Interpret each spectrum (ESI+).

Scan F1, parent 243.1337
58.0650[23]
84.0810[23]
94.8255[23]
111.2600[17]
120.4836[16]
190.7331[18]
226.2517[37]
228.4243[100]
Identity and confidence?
Ion formula C11H19N2O4+; adduct and structure open. This scan alone may not settle the call. Much of the strong signal is not assigned to this ion. The spectrum may be mixed. Observed at 4.9 min. Energy setting: 50.

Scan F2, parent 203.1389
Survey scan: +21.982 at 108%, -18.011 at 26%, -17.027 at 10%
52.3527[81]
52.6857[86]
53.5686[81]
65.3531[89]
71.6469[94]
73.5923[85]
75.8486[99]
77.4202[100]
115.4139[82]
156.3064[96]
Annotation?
Ion formula C9H19N2O3+; adduct and structure open. This scan alone may not settle the call. Much of the strong signal is not assigned to this ion. Observed at 4.9 min. Energy setting: 50.

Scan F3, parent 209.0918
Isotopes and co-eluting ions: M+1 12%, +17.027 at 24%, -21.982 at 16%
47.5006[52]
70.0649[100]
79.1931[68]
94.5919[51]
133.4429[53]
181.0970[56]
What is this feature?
Ion formula C10H13N2O3+; adduct and structure open. This scan alone may not settle the call. Much of the strong signal is not assigned to this ion. Observed at 4.9 min. Energy setting: 50.

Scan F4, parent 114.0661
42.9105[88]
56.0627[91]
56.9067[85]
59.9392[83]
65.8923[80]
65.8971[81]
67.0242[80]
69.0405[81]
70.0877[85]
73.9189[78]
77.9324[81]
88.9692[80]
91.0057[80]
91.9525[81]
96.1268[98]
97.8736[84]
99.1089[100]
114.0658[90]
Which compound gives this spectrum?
Ion formula C4H8N3O+; adduct and structure open. This scan alone may not settle the call. Much of the strong signal is not assigned to this ion. The spectrum may be mixed. Observed at 4.9 min. Energy setting: 50.

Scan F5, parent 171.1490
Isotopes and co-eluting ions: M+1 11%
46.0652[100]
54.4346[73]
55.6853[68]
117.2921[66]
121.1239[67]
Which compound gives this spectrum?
Ion formula C9H19N2O+; adduct and structure open. This scan alone may not settle the call. Much of the strong signal is not assigned to this ion. Observed at 4.9 min. Energy setting: 50.

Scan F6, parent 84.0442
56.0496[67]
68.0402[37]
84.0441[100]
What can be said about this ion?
Ion formula C4H6NO+; adduct and structure open. This scan alone may not settle the call. Confidence 0.98. The spectrum may be mixed. Observed at 4.9 min. Energy setting: 50.
Fragment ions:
  84.0441 precursor
  56.0496 C3H6N+ (loss of CO)

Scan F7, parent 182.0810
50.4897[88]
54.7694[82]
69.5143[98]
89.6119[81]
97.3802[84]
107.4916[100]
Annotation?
Ion formula C9H12NO3+; adduct and structure open. This scan alone may not settle the call. Much of the strong signal is not assigned to this ion. The spectrum may be mixed. Observed at 4.9 min. Energy setting: 50.

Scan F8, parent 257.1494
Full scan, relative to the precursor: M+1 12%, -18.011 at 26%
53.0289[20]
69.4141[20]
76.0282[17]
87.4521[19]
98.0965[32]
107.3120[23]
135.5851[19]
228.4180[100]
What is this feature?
Tentative composition C12H21N2O4+. This scan alone may not settle the call. Much of the strong signal is not assigned to this ion. Observed at 4.9 min. Energy setting: 50.

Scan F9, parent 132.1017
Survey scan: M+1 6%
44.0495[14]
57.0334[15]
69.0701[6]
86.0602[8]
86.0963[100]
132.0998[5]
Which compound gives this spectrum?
[M+H]+ of C6H13NO2; probably Leucine, CC(C)CC(N)C(=O)O or a near isomer. Likely class: Carboxylic acids and derivatives. Confidence 0.84. Observed at 4.9 min. Energy setting: 50.
Structure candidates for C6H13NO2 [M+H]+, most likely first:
  0.84 Leucine, CC(C)CC(N)C(=O)O
  0.16 something else
Fragment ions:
  86.0963 C5H12N+ (loss of CH2O2)
  86.0602 C4H8NO+ (loss of C2H6O)
  69.0701 C5H9+ (loss of CH5NO2)
  57.0334 C3H5O+ (loss of C3H9NO)
  44.0495 C2H6N+ (loss of C4H8O2)

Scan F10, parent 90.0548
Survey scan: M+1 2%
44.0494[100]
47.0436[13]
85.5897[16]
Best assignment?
Ion formula C3H8NO2+; adduct and structure open. Confidence 0.99. Observed at 4.9 min. Energy setting: 50.
Fragment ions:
  44.0494 C2H6N+ (loss of CH2O2)

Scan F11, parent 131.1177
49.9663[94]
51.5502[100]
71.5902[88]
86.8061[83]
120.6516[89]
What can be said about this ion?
Ion formula C6H15N2O+; adduct and structure open. This scan alone may not settle the call. Much of the strong signal is not assigned to this ion. The spectrum may be mixed. Observed at 4.9 min. Energy setting: 50.

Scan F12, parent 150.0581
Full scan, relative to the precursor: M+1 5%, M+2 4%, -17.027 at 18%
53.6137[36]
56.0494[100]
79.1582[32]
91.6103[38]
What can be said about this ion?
Ion formula C5H12NO2S+; adduct and structure open. This scan alone may not settle the call. Much of the strong signal is not assigned to this ion. Observed at 4.9 min. Energy setting: 50.

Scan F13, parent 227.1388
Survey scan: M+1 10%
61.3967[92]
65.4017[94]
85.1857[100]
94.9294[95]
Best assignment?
Ion formula C11H19N2O3+; adduct and structure open. This scan alone may not settle the call. Much of the strong signal is not assigned to this ion. Observed at 4.9 min. Energy setting: 50.

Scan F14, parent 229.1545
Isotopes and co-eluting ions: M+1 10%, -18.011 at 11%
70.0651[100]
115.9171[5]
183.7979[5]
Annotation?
Tentative composition C11H21N2O3+. Confidence 0.64. Observed at 4.9 min. Energy setting: 50.
Fragment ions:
  70.0651 C4H8N+

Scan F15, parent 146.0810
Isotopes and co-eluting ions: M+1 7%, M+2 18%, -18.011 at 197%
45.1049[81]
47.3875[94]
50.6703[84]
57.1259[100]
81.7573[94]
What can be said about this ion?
Tentative composition C6H12NO3+. This scan alone may not settle the call. Much of the strong signal is not assigned to this ion. Observed at 4.9 min. Energy setting: 50.

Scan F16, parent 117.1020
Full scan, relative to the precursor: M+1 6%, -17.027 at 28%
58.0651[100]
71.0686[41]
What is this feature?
C5H13N2O+; most likely C5H12N2O as [M+H]+. No structure assigned. Confidence 0.78. Observed at 4.9 min. Energy setting: 50.
Fragment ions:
  58.0651 C3H8N+ (loss of C2H5NO)

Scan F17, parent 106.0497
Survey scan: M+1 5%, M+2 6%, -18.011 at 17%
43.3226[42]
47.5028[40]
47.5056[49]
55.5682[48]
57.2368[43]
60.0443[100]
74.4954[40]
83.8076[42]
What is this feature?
Ion formula C3H8NO3+; adduct and structure open. This scan alone may not settle the call. Much of the strong signal is not assigned to this ion. Observed at 4.9 min. Energy setting: 50.

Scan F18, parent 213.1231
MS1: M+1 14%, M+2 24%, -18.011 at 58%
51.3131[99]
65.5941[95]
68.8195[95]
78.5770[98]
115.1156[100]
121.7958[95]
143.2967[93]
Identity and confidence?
Ion formula C10H17N2O3+; adduct and structure open. This scan alone may not settle the call. Much of the strong signal is not assigned to this ion. Observed at 4.9 min. Energy setting: 50.

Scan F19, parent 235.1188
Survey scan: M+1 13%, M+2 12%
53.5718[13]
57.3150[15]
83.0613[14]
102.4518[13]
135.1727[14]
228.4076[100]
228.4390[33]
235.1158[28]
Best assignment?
Ion formula C11H15N4O2+; adduct and structure open. This scan alone may not settle the call. Much of the strong signal is not assigned to this ion. Observed at 4.9 min. Energy setting: 50.

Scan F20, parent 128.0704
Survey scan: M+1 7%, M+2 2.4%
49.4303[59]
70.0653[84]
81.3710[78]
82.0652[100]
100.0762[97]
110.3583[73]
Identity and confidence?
Ion formula C6H10NO2+; adduct and structure open. Confidence 0.99. Observed at 4.9 min. Energy setting: 50.
Structure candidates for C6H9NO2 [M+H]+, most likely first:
  0.21 5,6,7,7a-tetrahydro-3H-pyrrolo[1,2-c][1,3]oxazol-1-one, O=C1OCN2CCCC12
  0.79 something else
Fragment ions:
  100.0762 C5H10NO+ (loss of CO)
  82.0652 C5H8N+ (loss of CH2O2)
  70.0653 C4H8N+ (loss of C2H2O2)

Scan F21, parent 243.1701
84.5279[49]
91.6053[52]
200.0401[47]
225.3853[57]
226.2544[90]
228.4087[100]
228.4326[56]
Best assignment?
Ion formula C12H23N2O3+; adduct and structure open. This scan alone may not settle the call. Much of the strong signal is not assigned to this ion. The spectrum may be mixed. Observed at 4.9 min. Energy setting: 50.

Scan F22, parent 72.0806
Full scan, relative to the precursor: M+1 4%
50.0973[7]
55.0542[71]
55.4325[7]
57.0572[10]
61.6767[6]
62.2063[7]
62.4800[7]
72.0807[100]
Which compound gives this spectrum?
Ion formula C4H10N+; adduct and structure open. Possibly formed in the source. Confidence 1.00. Observed at 4.9 min. Energy setting: 50.
Fragment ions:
  72.0807 precursor
  55.0542 C4H7+ (loss of NH3)

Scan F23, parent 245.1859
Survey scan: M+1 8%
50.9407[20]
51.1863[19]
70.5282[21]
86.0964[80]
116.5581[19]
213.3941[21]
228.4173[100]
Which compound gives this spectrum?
Ion formula C12H25N2O3+; adduct and structure open. This scan alone may not settle the call. Much of the strong signal is not assigned to this ion. Observed at 4.9 min. Energy setting: 50.

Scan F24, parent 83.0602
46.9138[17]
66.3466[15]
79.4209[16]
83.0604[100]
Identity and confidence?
Tentative composition C4H7N2+. Possibly formed in the source. Observed at 4.9 min. Energy setting: 50.

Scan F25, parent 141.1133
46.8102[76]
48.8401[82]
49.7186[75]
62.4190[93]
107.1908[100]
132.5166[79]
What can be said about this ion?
Ion formula C6H13N4+; adduct and structure open. This scan alone may not settle the call. Much of the strong signal is not assigned to this ion. The spectrum may be mixed. Observed at 4.9 min. Energy setting: 50.

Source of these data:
Mass spectrometer: Thermo Orbitrap Exploris 240
Run type: blank
This injection: material: Bacterial cells
Project: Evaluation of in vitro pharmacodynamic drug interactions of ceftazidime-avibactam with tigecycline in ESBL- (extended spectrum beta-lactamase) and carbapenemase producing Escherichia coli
